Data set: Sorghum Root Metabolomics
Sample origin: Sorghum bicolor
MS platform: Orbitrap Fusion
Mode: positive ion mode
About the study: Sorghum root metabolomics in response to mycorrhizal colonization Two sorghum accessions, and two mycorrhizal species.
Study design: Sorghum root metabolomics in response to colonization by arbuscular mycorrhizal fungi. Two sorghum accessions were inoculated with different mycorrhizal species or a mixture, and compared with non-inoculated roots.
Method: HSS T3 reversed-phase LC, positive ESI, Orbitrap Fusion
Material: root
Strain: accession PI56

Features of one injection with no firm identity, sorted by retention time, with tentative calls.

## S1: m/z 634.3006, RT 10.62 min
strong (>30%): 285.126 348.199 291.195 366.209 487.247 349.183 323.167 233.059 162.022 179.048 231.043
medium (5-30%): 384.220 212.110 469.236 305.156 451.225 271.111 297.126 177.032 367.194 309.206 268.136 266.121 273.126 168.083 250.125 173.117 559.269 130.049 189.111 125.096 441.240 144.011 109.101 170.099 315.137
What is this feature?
Best ion formula, uncertain: C28H48N3O11S+.
Fragment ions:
109.101 C8H13+
125.096 C8H13O+
130.049 C5H8NO3+
144.011 C5H6NO2S+
162.022 C5H8NO3S+
168.083 C9H14NS+
170.099 C9H16NS+
173.117 C9H17O3+
189.111 C9H17O4+
212.110 C11H18NOS+
250.125 C14H20NOS+
266.121 C14H20NO2S+
268.136 C14H22NO2S+
291.195 C18H27O3+
305.156 C18H25O2S+
309.206 C18H29O4+
315.137 C22H19O2+
323.167 C18H27O3S+
348.199 C20H30NO2S+
349.183 C20H29O3S+
366.209 C20H32NO3S+
384.220 C20H34NO4S+
441.240 C22H37N2O5S+
451.225 C23H35N2O5S+
469.236 C23H37N2O6S+
487.247 C23H39N2O7S+

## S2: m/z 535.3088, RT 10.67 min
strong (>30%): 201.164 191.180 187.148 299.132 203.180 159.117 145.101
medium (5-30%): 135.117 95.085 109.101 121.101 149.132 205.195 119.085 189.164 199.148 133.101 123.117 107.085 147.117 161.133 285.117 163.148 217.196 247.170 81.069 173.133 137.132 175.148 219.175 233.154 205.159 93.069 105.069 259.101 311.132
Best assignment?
Fragments with one fitting formula: 163.148 C12H19+, 159.117 C12H15+, 149.132 C11H17+, 147.117 C11H15+, 145.101 C11H13+, 137.132 C10H17+, 135.117 C10H15+, 133.101 C10H13+, 123.117 C9H15+, 121.101 C9H13+, 119.085 C9H11+, 109.101 C8H13+, 107.085 C8H11+, 105.069 C8H9+, 95.085 C7H11+, 93.069 C7H9+, 81.069 C6H9+.

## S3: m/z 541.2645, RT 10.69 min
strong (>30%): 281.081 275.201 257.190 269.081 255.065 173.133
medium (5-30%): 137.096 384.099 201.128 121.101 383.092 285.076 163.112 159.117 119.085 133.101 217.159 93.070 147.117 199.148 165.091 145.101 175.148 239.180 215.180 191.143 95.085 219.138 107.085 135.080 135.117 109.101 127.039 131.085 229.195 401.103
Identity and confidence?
Best ion formula, uncertain: C27H41O11+.
Fragment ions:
93.070 C7H9+
95.085 C7H11+
107.085 C8H11+
109.101 C8H13+
119.085 C9H11+
121.101 C9H13+
127.039 C6H7O3+
131.085 C10H11+
133.101 C10H13+
135.080 C9H11O+
135.117 C10H15+
137.096 C9H13O+
145.101 C11H13+
147.117 C11H15+
159.117 C12H15+
163.112 C11H15O+
165.091 C10H13O2+
173.133 C13H17+
175.148 C13H19+
191.143 C13H19O+
199.148 C15H19+
201.128 C14H17O+
215.180 C16H23+
217.159 C15H21O+
219.138 C14H19O2+
229.195 C17H25+
239.180 C18H23+
255.065 C15H11O4+
257.190 C18H25O+
269.081 C16H13O4+

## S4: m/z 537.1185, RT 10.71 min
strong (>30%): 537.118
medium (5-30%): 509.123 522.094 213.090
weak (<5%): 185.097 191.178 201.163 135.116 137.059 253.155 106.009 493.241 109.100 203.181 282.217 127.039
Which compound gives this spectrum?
Best ion formula, uncertain: C31H21O9+.
Possible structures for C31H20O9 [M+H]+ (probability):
COc1cc2c(c(O)c1-c1c3c(c(O)c4c(O)cccc14)C(=O)C=C(C)C3=O)C(=O)c1c(O)cc(C)cc1C2=O (0.08)
COc1cc(O)c2c(O)c3c(c(-c4ccc5c(c4O)C(=O)c4c(O)cc(C)cc4C5=O)c2c1)C(=O)C(C)=CC3=O (in silico) (0.03)
not listed (0.89)
Fragment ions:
127.039 C6H7O3+
137.059 C8H9O2+
509.123 C30H21O8+
522.094 C30H18O9+•
537.118 C31H21O9+ (precursor)

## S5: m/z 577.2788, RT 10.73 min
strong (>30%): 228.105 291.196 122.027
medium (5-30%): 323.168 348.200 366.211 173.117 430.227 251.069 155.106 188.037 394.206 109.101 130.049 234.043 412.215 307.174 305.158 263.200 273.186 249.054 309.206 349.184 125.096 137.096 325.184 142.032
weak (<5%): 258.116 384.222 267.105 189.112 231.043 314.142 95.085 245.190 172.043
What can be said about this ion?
Fragments with one fitting formula: 173.117 C9H17O3+, 155.106 C9H15O2+, 137.096 C9H13O+, 130.049 C5H8NO3+, 125.096 C8H13O+, 109.101 C8H13+.

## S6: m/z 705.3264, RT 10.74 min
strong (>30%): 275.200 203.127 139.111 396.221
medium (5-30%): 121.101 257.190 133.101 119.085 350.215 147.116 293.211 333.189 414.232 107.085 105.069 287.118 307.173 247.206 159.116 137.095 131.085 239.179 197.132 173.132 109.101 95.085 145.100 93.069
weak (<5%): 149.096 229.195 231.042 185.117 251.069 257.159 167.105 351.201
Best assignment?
Fragments with one fitting formula: 173.132 C13H17+, 159.116 C12H15+, 147.116 C11H15+, 145.100 C11H13+, 139.111 C9H15O+, 137.095 C9H13O+, 133.101 C10H13+, 131.085 C10H11+, 121.101 C9H13+, 119.085 C9H11+, 109.101 C8H13+, 107.085 C8H11+, 105.069 C8H9+, 95.085 C7H11+, 93.069 C7H9+.

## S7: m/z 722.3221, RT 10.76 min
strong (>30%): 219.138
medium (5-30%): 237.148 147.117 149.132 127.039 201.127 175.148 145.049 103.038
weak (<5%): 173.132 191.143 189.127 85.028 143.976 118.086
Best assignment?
Fragments with one fitting formula: 149.132 C11H17+, 147.117 C11H15+, 145.049 C6H9O4+, 127.039 C6H7O3+, 103.038 C4H7O3+. Tentative formulas, best first: C36H54NO10P2+ (100% of fragment height).

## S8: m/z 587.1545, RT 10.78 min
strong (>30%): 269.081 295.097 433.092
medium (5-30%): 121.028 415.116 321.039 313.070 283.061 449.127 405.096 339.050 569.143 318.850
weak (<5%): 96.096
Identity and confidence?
Best ion formula, uncertain: C32H27O11+. This ion alone may not settle the call.
Fragment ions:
121.028 C7H5O2+
269.081 C16H13O4+
313.070 C17H13O6+
339.050 C18H11O7+
405.096 C23H17O7+
415.116 C25H19O6+
569.143 C32H25O10+

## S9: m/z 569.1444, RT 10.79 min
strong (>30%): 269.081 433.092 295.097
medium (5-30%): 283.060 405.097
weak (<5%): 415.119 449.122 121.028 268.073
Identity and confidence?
Best ion formula, uncertain: C32H25O10+.
Fragment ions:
269.081 C16H13O4+
283.060 C16H11O5+
449.122 C25H21O8+

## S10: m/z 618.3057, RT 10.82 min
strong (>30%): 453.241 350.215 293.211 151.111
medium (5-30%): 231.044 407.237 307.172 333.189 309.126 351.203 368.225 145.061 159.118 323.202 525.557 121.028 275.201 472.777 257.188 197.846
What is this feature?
Likely formula C28H47N3O10S ([M+H]+, ion C28H48N3O10S+).
Fragment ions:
121.028 C7H5O2+
145.061 C5H9N2O3+
151.111 C10H15O+
293.211 C18H29O3+
307.172 C18H27O2S+
323.202 C19H31O2S+
333.189 C16H29O7+
407.237 C18H35N2O8+
453.241 C23H37N2O5S+

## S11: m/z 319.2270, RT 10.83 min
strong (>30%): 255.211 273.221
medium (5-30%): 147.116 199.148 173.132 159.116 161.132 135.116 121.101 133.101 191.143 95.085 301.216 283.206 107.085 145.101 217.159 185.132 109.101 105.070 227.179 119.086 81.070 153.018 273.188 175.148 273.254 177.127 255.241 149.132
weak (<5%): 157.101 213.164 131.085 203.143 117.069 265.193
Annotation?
Likely formula C20H30O3 ([M+H]+, ion C20H31O3+).
Possible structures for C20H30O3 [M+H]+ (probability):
Isosteviol, CC12CCC3C(CCC4C(C)(C(=O)O)CCCC34C)(CC1=O)C2 (0.12)
Steviol, C=C1CC23CCC4C(C)(C(=O)O)CCCC4(C)C2CCC1(O)C3 (0.04)
not listed (0.84)
Fragment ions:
81.070 C6H9+
95.085 C7H11+
105.070 C8H9+
107.085 C8H11+
109.101 C8H13+
117.069 C9H9+
119.086 C9H11+
121.101 C9H13+
131.085 C10H11+
133.101 C10H13+
135.116 C10H15+
145.101 C11H13+
147.116 C11H15+
149.132 C11H17+
157.101 C12H13+
159.116 C12H15+
161.132 C12H17+
173.132 C13H17+
175.148 C13H19+
177.127 C12H17O+
185.132 C14H17+
191.143 C13H19O+
199.148 C15H19+
203.143 C14H19O+
213.164 C16H21+
217.159 C15H21O+
227.179 C17H23+
255.211 C19H27+
273.221 C19H29O+
301.216 C20H29O2+

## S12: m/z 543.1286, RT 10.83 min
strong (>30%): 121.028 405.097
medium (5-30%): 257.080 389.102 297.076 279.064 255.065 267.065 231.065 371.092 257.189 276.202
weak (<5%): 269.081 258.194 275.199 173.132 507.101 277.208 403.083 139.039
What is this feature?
Best ion formula, uncertain: C30H23O10+.
Fragment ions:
121.028 C7H5O2+
231.065 C13H11O4+
255.065 C15H11O4+
257.080 C15H13O4+
267.065 C16H11O4+
279.064 C17H11O4+

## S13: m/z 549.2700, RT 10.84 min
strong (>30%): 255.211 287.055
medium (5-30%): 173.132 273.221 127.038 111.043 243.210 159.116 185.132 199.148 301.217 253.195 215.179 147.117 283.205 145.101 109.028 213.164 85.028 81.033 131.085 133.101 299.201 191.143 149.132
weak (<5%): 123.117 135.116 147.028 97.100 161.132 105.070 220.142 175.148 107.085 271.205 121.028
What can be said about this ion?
Best ion formula, uncertain: C29H41O10+.
Fragment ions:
81.033 C5H5O+
85.028 C4H5O2+
97.100 C7H13+
105.070 C8H9+
107.085 C8H11+
109.028 C6H5O2+
111.043 C6H7O2+
121.028 C7H5O2+
123.117 C9H15+
127.038 C6H7O3+
131.085 C10H11+
133.101 C10H13+
135.116 C10H15+
145.101 C11H13+
147.028 C5H7O5+
147.117 C11H15+
149.132 C11H17+
159.116 C12H15+
161.132 C12H17+
173.132 C13H17+
175.148 C13H19+
185.132 C14H17+
191.143 C13H19O+
199.148 C15H19+
213.164 C16H21+
215.179 C16H23+
243.210 C18H27+
255.211 C19H27+
271.205 C19H27O+
273.221 C19H29O+
283.205 C20H27O+
287.055 C15H11O6+

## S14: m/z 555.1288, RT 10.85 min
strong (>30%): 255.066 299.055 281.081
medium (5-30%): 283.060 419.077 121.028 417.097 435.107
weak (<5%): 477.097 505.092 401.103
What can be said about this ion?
Best ion formula, uncertain: C31H23O10+. This ion alone may not settle the call.

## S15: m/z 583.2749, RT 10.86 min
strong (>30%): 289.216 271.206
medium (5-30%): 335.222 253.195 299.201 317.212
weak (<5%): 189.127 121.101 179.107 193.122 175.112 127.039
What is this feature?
Likely formula C29H42O12 ([M+H]+, ion C29H43O12+).

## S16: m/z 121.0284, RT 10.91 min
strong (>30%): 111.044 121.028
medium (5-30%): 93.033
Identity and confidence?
Composition C7H5O2+; not identified further.
